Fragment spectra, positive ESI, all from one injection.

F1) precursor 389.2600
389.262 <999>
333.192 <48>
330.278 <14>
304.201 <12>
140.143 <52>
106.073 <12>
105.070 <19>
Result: Fragments with one fitting formula: 140.143 C9H18N+, 105.070 C8H9+. Eluted at 7.3 min.

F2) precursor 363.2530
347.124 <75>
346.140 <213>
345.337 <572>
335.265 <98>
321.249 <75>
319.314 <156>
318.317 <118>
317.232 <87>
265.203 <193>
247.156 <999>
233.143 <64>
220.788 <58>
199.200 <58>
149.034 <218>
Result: Best ion formula, uncertain: C22H35O4+. Some main peaks are unassigned, so the spectrum may be mixed. Eluted at 2.6 min.

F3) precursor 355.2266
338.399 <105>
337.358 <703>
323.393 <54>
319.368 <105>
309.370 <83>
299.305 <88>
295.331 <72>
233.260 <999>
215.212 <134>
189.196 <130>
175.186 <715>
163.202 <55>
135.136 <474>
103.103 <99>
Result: Best ion formula, uncertain: C23H31O3+. A better scan would help confirm this. Some main peaks are unassigned, so the spectrum may be mixed. Eluted at 20.1 min.

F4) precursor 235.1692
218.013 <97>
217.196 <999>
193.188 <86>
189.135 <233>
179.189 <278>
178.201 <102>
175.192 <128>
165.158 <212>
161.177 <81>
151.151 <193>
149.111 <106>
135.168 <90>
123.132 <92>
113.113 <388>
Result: The ion is C15H23O2+. A better scan would help confirm this. Some main peaks are unassigned, so the spectrum may be mixed. Eluted at 13.5 min.

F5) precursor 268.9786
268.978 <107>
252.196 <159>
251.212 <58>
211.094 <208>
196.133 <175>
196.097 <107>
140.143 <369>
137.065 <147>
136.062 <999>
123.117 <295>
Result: Unknown. Eluted at 3.8 min.

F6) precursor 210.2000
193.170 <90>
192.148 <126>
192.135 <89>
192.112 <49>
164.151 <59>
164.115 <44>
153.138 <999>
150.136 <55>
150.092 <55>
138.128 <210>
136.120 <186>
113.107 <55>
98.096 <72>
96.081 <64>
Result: Not annotated. Eluted at 6.6 min.

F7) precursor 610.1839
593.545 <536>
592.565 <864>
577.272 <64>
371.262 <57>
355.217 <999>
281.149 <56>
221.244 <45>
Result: Reads as siloxane background ion. A better scan would help confirm this. Estimated probability 0.93. Eluted at 3.8 min.

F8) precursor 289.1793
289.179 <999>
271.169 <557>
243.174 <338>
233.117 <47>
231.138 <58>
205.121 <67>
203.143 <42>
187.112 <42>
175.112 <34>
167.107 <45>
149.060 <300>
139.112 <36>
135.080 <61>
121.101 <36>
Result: The ion is C18H25O3+. A better scan would help confirm this. Estimated probability 0.97. Eluted at 11.3 min.

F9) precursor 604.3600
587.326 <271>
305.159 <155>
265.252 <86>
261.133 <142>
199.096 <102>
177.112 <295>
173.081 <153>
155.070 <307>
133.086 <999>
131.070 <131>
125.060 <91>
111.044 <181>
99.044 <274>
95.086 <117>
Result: Tentative formulas, best first: C30H55NO9P+, score 0.33. Fragments with one fitting formula: 95.086 C7H11+. Eluted at 3.0 min.

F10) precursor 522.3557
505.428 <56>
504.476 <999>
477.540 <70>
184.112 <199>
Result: The ion is C26H53NO7P+. A better scan would help confirm this. Some main peaks are unassigned, so the spectrum may be mixed. Eluted at 21.5 min.

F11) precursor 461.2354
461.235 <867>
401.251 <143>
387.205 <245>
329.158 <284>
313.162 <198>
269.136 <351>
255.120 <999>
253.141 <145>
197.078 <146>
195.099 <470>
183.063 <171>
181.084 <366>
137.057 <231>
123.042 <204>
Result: Tentative formulas, best first: C20H38NaO10+, score 0.10. Eluted at 4.5 min.

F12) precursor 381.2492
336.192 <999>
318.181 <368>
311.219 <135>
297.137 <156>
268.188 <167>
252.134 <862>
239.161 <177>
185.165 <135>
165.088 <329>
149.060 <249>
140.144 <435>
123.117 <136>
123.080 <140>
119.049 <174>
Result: Tentative formulas, best first: C19H33N4O4+, score 0.14. Losses from the precursor: C2H7N to 336.192. Fragments with one fitting formula: 140.144 C9H18N+, 123.117 C9H15+. Eluted at 7.5 min.

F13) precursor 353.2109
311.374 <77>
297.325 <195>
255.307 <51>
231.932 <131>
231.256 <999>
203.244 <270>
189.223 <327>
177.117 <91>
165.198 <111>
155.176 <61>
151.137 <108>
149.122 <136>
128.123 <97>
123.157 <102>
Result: The ion is C23H29O3+. A better scan would help confirm this. Some main peaks are unassigned, so the spectrum may be mixed. Eluted at 19.7 min.

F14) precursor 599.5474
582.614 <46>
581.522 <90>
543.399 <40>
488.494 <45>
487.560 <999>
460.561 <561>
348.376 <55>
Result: The ion is C35H67N8+. A better scan would help confirm this. Some main peaks are unassigned, so the spectrum may be mixed. Eluted at 17.1 min.

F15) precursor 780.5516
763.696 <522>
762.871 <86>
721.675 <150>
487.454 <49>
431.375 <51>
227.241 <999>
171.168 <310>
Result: Best ion formula, uncertain: C44H79NO8P+. Some main peaks are unassigned, so the spectrum may be mixed. Eluted at 26.2 min.

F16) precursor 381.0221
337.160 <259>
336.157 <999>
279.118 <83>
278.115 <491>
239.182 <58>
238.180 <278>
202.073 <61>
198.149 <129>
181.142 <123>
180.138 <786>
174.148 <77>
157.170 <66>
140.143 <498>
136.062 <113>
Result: Fragments with one fitting formula: 157.170 C9H21N2+, 140.143 C9H18N+. Eluted at 3.8 min.

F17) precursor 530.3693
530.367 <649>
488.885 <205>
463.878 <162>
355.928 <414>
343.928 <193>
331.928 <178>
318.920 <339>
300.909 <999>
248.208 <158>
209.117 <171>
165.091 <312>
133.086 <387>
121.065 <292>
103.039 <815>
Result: Best ion formula, uncertain: C28H52NO8+. Some main peaks are unassigned, so the spectrum may be mixed. Eluted at 17.3 min.

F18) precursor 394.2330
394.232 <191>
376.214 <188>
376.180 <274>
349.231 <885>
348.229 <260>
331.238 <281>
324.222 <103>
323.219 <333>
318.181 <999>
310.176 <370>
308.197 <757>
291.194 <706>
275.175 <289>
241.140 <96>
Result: Losses from the precursor: CH2O2 to 348.229. Eluted at 6.9 min.

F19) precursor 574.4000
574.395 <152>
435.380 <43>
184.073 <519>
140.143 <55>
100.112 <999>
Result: Fragments with one fitting formula: 140.143 C9H18N+, 100.112 C6H14N+. Eluted at 19.5 min.

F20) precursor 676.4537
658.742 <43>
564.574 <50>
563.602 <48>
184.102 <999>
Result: Tentative formulas, best first: C35H67NO9P+, score 0.09. Eluted at 23.4 min.

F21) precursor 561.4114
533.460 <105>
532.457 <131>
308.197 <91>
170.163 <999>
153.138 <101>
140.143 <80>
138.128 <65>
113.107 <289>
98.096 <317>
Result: Fragments with one fitting formula: 153.138 C9H17N2+, 113.107 C6H13N2+, 98.096 C6H12N+. Eluted at 11.2 min.

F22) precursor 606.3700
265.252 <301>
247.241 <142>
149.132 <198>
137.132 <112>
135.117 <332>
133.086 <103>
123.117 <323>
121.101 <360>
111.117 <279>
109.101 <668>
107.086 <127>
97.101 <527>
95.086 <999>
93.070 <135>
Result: Fragments with one fitting formula: 109.101 C8H13+, 97.101 C7H13+, 95.086 C7H11+. Eluted at 3.0 min.

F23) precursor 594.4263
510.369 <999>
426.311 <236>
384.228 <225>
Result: Tentative formulas, best first: C34H61NO5P+, score 0.19. Eluted at 24.3 min.

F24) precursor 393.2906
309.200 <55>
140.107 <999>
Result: Tentative formulas, best first: C26H37N2O+, score 0.10. Eluted at 9.7 min.

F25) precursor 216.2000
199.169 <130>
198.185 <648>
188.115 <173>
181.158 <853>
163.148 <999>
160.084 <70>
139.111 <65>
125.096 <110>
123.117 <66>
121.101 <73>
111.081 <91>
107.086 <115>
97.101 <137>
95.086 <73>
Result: Unknown. Eluted at 5.8 min.

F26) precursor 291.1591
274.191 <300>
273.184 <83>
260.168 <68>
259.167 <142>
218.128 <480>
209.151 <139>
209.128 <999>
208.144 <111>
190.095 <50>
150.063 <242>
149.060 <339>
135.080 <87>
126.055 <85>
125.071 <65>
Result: Best ion formula, uncertain: C17H23O4+. Eluted at 9.7 min.

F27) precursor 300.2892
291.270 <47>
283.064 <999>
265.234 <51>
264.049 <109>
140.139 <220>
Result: The ion is C18H38NO2+. Some main peaks are unassigned, so the spectrum may be mixed. Eluted at 20.4 min.

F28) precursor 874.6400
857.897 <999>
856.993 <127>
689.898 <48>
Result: Best ion formula, uncertain: C44H90NO15+. What was isolated is the M+2 isotope of that ion. Eluted at 24.2 min.

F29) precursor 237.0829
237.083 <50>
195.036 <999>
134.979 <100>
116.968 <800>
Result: Likely calcium adduct ion: CaC8H21O3S+. Estimated probability 0.93. Eluted at 12.8 min.

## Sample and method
Sample origin: Homo sapiens
Mass spectrometer: LTQ Orbitrap Velos
Study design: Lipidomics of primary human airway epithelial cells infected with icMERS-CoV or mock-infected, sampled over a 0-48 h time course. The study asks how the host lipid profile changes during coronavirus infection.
This injection: time: 12 h; treatment: mock infection; material: primary human airway epithelial cells; method: lipidomics LC-MS/MS positive mode, HSS T3 column, LTQ Orbitrap Velos
Data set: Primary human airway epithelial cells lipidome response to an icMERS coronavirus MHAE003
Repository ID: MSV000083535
